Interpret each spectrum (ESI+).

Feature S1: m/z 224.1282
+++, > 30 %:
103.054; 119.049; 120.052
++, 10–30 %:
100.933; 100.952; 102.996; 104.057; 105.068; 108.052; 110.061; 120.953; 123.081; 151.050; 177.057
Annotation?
Best ion formula, uncertain: C12H18NO3+. Much of the strong signal is not assigned to this ion. RT = 1035 s

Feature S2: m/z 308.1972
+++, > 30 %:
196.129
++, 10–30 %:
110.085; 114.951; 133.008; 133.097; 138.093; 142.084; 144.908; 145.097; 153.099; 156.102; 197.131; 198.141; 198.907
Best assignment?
By mass alone: 156.102 C8H14NO2+, 145.097 C6H13N2O2+, 133.097 C5H13N2O2+. RT = 1038 s

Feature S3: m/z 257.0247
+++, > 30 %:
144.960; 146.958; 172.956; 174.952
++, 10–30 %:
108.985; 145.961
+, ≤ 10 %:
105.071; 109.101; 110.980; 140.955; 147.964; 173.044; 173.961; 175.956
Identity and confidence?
Reads as inorganic or metal-containing ion. RT = 1039 s

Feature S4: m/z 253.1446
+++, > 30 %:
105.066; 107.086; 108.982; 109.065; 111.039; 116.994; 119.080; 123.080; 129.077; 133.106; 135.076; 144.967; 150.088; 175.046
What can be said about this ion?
Mass differences fit C6H10O4 to 107.086. By mass alone: 109.065 C7H9O+. RT = 1041 s

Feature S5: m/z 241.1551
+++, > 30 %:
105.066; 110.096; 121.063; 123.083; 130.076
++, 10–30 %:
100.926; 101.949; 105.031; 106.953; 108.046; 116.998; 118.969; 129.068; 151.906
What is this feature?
Best ion formula, uncertain: C12H21N2O3+. Much of the strong signal is not assigned to this ion. RT = 1044 s

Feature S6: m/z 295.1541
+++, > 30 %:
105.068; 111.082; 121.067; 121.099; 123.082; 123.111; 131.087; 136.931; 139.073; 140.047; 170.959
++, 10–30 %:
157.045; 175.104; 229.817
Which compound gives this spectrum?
Best ion formula, uncertain: C16H23O5+. The call may need more than this one scan. Much of the strong signal is not assigned to this ion. RT = 1048 s

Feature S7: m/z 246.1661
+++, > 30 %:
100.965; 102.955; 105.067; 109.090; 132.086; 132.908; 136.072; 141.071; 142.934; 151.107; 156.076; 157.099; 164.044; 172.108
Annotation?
Unassigned. RT = 1049 s

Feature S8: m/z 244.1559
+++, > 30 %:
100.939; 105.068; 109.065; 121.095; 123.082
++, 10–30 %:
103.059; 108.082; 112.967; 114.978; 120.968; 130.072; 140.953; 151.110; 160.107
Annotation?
By mass alone: 109.065 C7H9O+. RT = 1051 s

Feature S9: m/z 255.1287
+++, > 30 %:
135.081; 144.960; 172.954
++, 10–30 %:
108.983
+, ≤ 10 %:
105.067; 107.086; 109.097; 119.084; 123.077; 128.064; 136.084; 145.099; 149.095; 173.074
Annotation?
Not annotated. RT = 1054 s

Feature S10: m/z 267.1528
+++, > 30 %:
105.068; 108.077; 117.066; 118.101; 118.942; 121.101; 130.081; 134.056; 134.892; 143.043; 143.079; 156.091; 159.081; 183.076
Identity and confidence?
No annotation. RT = 1055 s

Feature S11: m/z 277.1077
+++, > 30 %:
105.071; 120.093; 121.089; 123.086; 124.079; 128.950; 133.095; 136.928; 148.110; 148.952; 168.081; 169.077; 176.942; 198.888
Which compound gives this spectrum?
Best ion formula, uncertain: C15H17O5+. Much of the strong signal is not assigned to this ion. RT = 1057 s

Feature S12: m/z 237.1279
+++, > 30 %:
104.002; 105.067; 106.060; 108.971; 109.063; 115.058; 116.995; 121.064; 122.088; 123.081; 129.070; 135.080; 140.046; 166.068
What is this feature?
By mass alone: 129.070 C10H9+. RT = 1058 s

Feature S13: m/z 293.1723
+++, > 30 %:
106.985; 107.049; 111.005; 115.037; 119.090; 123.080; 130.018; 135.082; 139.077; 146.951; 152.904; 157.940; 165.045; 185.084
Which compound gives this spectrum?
Unassigned. RT = 1059 s

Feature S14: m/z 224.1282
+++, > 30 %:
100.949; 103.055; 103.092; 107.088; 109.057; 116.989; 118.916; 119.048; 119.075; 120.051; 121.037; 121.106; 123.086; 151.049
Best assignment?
Best ion formula, uncertain: C12H18NO3+. This scan alone may not settle the call. Much of the strong signal is not assigned to this ion. RT = 1062 s

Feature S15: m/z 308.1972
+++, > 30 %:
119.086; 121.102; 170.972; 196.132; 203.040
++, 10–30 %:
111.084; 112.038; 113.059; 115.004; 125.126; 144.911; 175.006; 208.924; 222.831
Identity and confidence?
By mass alone: 119.086 C9H11+. RT = 1064 s

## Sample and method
Listed for the study as a whole: rat, mouse
Acquired on: 6530 QTOF/MS
Preparation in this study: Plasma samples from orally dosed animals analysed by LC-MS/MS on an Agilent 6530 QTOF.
Material: plasma
Time: 1 h
Title: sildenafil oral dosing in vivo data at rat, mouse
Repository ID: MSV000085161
